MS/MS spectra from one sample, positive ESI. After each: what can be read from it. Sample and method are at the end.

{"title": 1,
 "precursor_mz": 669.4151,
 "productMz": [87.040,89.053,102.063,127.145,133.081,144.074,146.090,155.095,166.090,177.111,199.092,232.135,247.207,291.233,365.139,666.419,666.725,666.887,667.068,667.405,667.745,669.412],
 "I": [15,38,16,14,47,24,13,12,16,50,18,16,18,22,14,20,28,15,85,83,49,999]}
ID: Low-mass fragments fit 146.090 C5H12N3O2+. It comes off at 271 s.

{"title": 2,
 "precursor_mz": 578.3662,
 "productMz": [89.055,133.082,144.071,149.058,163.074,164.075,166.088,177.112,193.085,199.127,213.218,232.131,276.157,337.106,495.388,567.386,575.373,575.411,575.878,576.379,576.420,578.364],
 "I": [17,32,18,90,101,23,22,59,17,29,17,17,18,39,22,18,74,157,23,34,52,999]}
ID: Unassigned. It comes off at 285 s.

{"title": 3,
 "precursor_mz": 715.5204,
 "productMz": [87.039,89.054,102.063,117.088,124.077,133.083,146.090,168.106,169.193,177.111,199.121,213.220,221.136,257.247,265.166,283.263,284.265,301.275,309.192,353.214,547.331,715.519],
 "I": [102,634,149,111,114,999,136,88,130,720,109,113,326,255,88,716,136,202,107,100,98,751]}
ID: Ion C36H75O13+, likely [M+H]+ of C36H74O13; structure open. Likely class: Organooxygen compounds. It comes off at 290 s.
Peaks: m/z 169.193 C12H25+ | m/z 177.111 C8H17O4+ | m/z 213.220 C14H29O+ | m/z 221.136 C10H21O5+ | m/z 257.247 C16H33O2+ | m/z 265.166 C12H25O6+ | m/z 283.263 C18H35O2+ | m/z 301.275 C18H37O3+ | m/z 309.192 C14H29O7+ | m/z 353.214 C16H33O8+ | m/z 547.331 C24H51O13+ | m/z 715.519 precursor
Structure candidates for C36H74O13 [M+H]+, most likely first: 0.30 CCCCCCCCCCCCOCCOCCOCCOCCOCCOCCOCCOCCOCCOCCOCCOCCO | 0.70 none of these

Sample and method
Organism or sample type: Homo sapiens
Acquired on: maXis
Study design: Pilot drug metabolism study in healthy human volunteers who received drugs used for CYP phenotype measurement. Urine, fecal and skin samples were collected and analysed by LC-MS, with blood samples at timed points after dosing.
Material: skin
Clinical group: healthy
Title: DrugMetabolism
Tags: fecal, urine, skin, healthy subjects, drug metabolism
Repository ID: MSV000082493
